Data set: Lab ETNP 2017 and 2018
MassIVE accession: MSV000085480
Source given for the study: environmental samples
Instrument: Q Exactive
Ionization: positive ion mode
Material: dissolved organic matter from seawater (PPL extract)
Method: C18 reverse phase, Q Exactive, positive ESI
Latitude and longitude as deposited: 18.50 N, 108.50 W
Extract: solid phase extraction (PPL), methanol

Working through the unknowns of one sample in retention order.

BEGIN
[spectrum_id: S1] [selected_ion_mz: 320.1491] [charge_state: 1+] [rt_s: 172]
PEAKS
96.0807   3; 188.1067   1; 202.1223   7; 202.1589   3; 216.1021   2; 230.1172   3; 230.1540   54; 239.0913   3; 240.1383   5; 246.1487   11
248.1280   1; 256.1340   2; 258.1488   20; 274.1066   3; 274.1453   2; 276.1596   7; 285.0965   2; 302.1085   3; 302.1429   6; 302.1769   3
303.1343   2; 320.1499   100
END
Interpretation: Ion C17H22NO5+, likely [M+H]+ of C17H21NO5; structure open.
Assigned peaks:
- m/z 320.1499 C17H22NO5+ (precursor)
- m/z 276.1596 C16H22NO3+ (CO2 lost)
- m/z 274.1066 C15H16NO4+ (C2H6O lost)
- m/z 258.1488 C16H20NO2+ (CH2O3 lost)
- m/z 246.1487 C15H20NO2+ (C2H2O3 lost)
- m/z 240.1383 C16H18NO+ (CH4O4 lost)
- m/z 239.0913 C12H15O5+ (C5H7N lost)
- m/z 230.1540 C15H20NO+ (C2H2O4 lost)
- m/z 230.1172 C14H16NO2+ (C3H6O3 lost)
- m/z 202.1589 C14H20N+
- m/z 202.1223 C13H16NO+
- m/z 96.0807 C6H10N+

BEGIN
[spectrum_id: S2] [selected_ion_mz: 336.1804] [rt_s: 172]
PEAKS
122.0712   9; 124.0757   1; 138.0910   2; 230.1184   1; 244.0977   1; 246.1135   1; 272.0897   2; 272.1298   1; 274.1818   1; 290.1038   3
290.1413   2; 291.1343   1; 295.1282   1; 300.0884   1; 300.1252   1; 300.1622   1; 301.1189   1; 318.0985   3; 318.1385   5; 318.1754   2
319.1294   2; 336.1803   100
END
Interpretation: Best ion formula, uncertain: C18H26NO5+. This scan alone may not settle the call.

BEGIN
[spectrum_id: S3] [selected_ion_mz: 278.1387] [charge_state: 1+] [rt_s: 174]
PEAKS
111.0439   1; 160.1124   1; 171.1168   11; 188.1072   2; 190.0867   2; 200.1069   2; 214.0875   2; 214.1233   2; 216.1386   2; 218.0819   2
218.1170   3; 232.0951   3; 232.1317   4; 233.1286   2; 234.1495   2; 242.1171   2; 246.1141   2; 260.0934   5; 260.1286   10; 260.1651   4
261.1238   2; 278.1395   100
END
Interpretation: Best ion formula, uncertain: C15H20NO4+.
Assigned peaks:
- m/z 278.1395 C15H20NO4+ (precursor)
- m/z 260.1286 C15H18NO3+ (H2O lost)
- m/z 242.1171 C15H16NO2+ (2 H2O lost)
- m/z 234.1495 C14H20NO2+ (CO2 lost)
- m/z 218.1170 C13H16NO2+ (C2H4O2 lost)
- m/z 218.0819 C12H12NO3+ (C3H8O lost)
- m/z 216.1386 C14H18NO+ (CH2O3 lost)
- m/z 214.1233 C14H16NO+ (CH2O2 + H2O lost)
- m/z 200.1069 C13H14NO+ (C2H6O3 lost)
- m/z 190.0867 C11H12NO2+ (C4H8O2 lost)
- m/z 188.1072 C12H14NO+ (C3H6O3 lost)
- m/z 171.1168 C13H15+
- m/z 160.1124 C11H14N+
- m/z 111.0439 C6H7O2+

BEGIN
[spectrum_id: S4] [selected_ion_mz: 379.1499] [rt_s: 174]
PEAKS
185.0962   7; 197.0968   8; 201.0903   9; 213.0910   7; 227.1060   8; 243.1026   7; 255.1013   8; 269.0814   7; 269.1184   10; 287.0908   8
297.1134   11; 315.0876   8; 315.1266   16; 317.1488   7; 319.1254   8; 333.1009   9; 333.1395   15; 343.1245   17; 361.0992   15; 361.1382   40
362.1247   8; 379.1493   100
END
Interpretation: Best ion formula, uncertain: C18H23N2O7+. This scan alone may not settle the call.
Assigned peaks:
- m/z 379.1493 C18H23N2O7+ (precursor)
- m/z 361.1382 C18H21N2O6+ (H2O lost)
- m/z 317.1488 C17H21N2O4+ (CH2O3 lost)
- m/z 287.0908 C16H15O5+ (C2H8N2O2 lost)
- m/z 269.0814 C16H13O4+
- m/z 255.1013 C16H15O3+
- m/z 227.1060 C15H15O2+
- m/z 213.0910 C14H13O2+
- m/z 201.0903 C13H13O2+
- m/z 197.0968 C14H13O+
- m/z 185.0962 C13H13O+

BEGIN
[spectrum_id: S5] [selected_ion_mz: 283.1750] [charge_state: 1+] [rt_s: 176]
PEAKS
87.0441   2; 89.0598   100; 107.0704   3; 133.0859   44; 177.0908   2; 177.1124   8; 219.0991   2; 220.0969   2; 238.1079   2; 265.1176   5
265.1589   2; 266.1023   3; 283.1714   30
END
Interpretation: [M+H]+ of C12H26O7, probably Hexaethylene glycol, OCCOCCOCCOCCOCCOCCO. Class: Organooxygen compounds.
Assigned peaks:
- m/z 177.1124 C8H17O4+ (piece *CCOCCOCCOCCO)
- m/z 133.0859 C6H13O3+ (piece *CCOCCOCCO)
- m/z 89.0598 C4H9O2+ (piece *CCOCCO)
Structure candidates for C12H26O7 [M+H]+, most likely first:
- 0.83 Hexaethylene glycol, OCCOCCOCCOCCOCCOCCO
- 0.17 something else

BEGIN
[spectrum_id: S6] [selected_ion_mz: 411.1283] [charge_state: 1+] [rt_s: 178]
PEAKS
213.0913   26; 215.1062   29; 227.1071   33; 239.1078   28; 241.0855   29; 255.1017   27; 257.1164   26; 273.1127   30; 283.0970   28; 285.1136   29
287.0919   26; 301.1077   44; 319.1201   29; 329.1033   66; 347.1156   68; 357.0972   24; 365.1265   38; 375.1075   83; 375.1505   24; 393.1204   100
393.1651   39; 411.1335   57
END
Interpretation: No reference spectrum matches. No confident formula. Precursor loses 2 H2O to 375.1075, 3 H2O to 357.0972.

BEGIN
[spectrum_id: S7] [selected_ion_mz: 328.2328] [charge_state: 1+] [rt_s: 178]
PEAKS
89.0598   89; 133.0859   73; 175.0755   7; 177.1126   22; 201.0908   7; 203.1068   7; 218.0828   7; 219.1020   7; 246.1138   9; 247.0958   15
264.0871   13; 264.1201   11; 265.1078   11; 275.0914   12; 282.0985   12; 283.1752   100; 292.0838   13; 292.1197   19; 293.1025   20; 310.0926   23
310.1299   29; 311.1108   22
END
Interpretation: Best ion formula, uncertain: C14H34NO7+.
Assigned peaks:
- m/z 283.1752 C12H27O7+ (C2H7N lost)
- m/z 177.1126 C8H17O4+
- m/z 133.0859 C6H13O3+
- m/z 89.0598 C4H9O2+
Structure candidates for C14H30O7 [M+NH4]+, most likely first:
- 0.15 CCOCCOCCOCCOCCOCCOCCO
- 0.04 CCC(O)COCCOCCOCCOCCOCCO
- 0.81 something else

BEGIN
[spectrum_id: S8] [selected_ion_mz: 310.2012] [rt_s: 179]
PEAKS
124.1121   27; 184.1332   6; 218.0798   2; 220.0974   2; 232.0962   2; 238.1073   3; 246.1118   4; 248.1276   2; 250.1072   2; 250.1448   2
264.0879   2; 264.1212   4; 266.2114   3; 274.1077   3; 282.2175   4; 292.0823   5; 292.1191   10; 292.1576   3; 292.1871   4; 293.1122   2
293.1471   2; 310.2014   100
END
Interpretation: Best ion formula, uncertain: C17H28NO4+. This scan alone may not settle the call.
Assigned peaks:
- m/z 310.2014 C17H28NO4+ (precursor)
- m/z 266.2114 C16H28NO2+ (CO2 lost)
- m/z 248.1276 C14H18NO3+ (C3H10O lost)
- m/z 238.1073 C12H16NO4+ (C5H12 lost)
- m/z 184.1332 C10H18NO2+
- m/z 124.1121 C8H14N+

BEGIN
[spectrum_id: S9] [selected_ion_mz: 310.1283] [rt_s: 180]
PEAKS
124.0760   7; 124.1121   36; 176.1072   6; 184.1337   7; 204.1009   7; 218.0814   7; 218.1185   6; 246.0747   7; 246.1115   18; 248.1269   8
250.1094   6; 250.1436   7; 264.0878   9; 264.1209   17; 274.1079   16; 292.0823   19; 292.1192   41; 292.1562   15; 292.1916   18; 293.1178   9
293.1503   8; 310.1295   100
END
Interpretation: Ion C15H20NO6+, likely [M+H]+ of C15H19NO6; structure open.

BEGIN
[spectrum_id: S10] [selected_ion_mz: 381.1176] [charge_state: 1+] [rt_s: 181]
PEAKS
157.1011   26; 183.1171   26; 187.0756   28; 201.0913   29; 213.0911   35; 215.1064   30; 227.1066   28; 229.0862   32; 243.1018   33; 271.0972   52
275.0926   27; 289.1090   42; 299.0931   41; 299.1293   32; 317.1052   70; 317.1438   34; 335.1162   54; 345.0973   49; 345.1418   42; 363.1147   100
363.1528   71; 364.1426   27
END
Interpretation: Best ion formula, uncertain: C18H21O9+. May be an in-source fragment.
Assigned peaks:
- m/z 345.0973 C18H17O7+ (2 H2O lost)
- m/z 271.0972 C16H15O4+
- m/z 243.1018 C15H15O3+
- m/z 229.0862 C14H13O3+
- m/z 227.1066 C15H15O2+
- m/z 215.1064 C14H15O2+
- m/z 213.0911 C14H13O2+
- m/z 201.0913 C13H13O2+
- m/z 187.0756 C12H11O2+
- m/z 183.1171 C14H15+
- m/z 157.1011 C12H13+

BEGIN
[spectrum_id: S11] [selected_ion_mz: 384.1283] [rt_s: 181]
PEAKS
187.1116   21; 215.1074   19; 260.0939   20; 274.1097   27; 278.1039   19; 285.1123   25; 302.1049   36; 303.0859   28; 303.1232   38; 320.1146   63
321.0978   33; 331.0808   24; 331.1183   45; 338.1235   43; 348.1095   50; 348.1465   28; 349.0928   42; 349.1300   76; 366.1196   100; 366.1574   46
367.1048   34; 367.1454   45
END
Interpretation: Best ion formula, uncertain: C17H22NO9+.

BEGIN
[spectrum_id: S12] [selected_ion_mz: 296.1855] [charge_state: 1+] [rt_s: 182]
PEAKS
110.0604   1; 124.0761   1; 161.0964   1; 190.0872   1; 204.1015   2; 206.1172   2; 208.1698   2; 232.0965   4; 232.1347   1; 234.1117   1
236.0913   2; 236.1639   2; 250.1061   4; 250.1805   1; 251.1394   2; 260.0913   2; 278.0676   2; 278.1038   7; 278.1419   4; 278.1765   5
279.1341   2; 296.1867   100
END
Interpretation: Best ion formula, uncertain: C16H26NO4+.

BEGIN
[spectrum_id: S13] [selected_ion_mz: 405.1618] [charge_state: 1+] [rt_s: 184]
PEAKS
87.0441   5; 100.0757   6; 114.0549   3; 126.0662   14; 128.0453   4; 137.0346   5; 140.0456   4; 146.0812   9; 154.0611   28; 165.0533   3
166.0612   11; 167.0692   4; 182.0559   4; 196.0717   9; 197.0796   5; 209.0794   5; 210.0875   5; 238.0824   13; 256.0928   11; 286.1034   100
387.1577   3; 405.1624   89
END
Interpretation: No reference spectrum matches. Candidate ion formulas, none certain: C15H25N4O9+ 0.36. By mass alone: 154.0611 C6H8N3O2+, 146.0812 C6H12NO3+, 126.0662 C5H8N3O+, 100.0757 C5H10NO+.

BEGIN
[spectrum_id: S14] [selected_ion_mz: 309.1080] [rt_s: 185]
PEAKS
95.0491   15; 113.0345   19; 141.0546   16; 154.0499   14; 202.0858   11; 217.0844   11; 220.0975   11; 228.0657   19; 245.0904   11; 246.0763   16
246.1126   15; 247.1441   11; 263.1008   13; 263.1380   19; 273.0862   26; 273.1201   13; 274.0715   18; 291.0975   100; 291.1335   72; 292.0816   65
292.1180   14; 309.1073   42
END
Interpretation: Best ion formula, uncertain: C14H17N2O6+.
Assigned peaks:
- m/z 309.1073 C14H17N2O6+ (precursor)
- m/z 292.0816 C14H14NO6+ (NH3 lost)
- m/z 291.0975 C14H15N2O5+ (H2O lost)
- m/z 274.0715 C14H12NO5+ (H2O + NH3 lost)
- m/z 273.0862 C14H13N2O4+ (2 H2O lost)
- m/z 246.0763 C13H12NO4+ (CH5NO2 lost)
- m/z 245.0904 C10H15NO6+•
- m/z 228.0657 C13H10NO3+ (CH7NO3 lost)
- m/z 220.0975 C12H14NO3+ (C2H3NO3 lost)
- m/z 202.0858 C12H12NO2+
- m/z 154.0499 C7H8NO3+
- m/z 141.0546 C7H9O3+
- m/z 113.0345 C4H5N2O2+
- m/z 95.0491 C6H7O+

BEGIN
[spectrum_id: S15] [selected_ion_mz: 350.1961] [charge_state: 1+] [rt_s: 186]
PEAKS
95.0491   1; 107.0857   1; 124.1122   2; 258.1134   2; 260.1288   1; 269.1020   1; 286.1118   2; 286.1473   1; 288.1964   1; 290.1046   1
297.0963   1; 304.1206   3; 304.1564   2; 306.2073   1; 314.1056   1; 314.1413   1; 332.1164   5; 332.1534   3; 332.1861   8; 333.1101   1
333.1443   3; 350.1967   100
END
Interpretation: Best ion formula, uncertain: C19H28NO5+. This scan alone may not settle the call.

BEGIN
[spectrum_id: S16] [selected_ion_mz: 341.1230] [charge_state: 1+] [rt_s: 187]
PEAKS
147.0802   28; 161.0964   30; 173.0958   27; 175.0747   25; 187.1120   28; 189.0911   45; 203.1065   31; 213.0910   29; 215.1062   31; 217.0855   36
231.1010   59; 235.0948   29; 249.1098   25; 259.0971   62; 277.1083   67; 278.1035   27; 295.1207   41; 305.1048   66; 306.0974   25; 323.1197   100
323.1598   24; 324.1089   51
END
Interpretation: Ion C16H21O8+, likely [M+H]+ of C16H20O8; structure open.

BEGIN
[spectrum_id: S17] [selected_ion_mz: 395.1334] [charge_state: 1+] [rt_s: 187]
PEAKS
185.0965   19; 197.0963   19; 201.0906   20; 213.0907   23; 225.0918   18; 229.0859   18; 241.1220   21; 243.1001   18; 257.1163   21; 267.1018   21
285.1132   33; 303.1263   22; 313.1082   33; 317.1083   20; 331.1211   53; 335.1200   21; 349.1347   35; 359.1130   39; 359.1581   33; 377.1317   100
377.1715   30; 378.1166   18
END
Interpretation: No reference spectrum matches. No confident formula. Precursor loses 2 H2O to 359.1130.

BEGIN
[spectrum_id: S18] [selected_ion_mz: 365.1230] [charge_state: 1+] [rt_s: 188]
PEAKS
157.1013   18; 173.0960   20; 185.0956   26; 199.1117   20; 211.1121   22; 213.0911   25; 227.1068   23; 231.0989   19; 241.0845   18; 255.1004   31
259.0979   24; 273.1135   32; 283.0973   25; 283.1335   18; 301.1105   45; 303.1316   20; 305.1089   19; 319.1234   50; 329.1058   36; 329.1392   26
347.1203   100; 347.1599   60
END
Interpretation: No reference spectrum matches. No confident formula. By mass alone: 157.1013 C12H13+.

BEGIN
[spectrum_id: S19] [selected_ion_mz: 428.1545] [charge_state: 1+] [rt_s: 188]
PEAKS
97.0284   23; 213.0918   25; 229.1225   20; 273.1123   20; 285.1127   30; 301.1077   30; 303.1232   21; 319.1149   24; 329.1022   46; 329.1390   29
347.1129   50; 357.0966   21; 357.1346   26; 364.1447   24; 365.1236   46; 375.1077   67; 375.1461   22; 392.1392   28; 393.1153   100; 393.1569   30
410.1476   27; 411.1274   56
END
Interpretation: Ion C19H26NO10+, likely [M+NH4]+ of C19H22O10; structure open.
Assigned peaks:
- m/z 411.1274 C19H23O10+ (NH3 lost)
- m/z 375.1077 C19H19O8+ (2 H2O + NH3 lost)
- m/z 365.1236 C18H21O8+ (CH5NO2 lost)
- m/z 357.0966 C19H17O7+ (H9NO3 lost)
- m/z 347.1129 C18H19O7+ (CH7NO3 lost)
- m/z 329.1022 C18H17O6+ (CH9NO4 lost)
- m/z 303.1232 C17H19O5+
- m/z 301.1077 C17H17O5+
- m/z 285.1127 C17H17O4+
- m/z 273.1123 C16H17O4+
- m/z 229.1225 C15H17O2+
- m/z 213.0918 C14H13O2+
- m/z 97.0284 C5H5O2+

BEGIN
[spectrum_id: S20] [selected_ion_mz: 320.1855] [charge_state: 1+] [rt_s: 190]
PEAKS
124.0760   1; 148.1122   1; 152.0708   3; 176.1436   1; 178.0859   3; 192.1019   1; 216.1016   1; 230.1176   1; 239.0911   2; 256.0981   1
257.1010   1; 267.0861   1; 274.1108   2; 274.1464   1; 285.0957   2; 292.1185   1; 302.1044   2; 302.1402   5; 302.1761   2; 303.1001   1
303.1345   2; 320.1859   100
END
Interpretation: Best ion formula, uncertain: C18H26NO4+. This scan alone may not settle the call.

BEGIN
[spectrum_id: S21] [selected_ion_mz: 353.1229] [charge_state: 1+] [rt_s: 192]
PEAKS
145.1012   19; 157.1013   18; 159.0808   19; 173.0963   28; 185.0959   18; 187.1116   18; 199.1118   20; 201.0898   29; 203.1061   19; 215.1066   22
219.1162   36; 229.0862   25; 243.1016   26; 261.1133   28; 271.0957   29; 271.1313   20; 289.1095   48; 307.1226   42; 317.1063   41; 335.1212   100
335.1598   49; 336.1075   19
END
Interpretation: Best ion formula, uncertain: C17H21O8+.

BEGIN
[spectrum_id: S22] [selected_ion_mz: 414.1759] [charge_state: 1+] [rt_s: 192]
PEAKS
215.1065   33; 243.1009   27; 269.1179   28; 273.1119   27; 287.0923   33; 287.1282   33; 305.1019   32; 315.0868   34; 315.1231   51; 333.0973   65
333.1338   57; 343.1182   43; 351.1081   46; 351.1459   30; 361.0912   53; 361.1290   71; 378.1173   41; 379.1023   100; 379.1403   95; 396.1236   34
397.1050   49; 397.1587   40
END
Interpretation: Composition C19H28NO9+; not identified further.
Assigned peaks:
- m/z 361.1290 C19H21O7+ (2 H2O + NH3 lost)
- m/z 351.1081 C17H19O8+ (C2H9NO lost)
- m/z 343.1182 C19H19O6+ (H9NO3 lost)
- m/z 333.1338 C18H21O6+ (CH7NO3 lost)
- m/z 333.0973 C17H17O7+ (C2H11NO2 lost)
- m/z 315.1231 C18H19O5+ (CH9NO4 lost)
- m/z 315.0868 C17H15O6+ (C2H13NO3 lost)
- m/z 305.1019 C16H17O6+
- m/z 287.1282 C17H19O4+
- m/z 287.0923 C16H15O5+
- m/z 273.1119 C16H17O4+
- m/z 269.1179 C17H17O3+
- m/z 215.1065 C14H15O2+
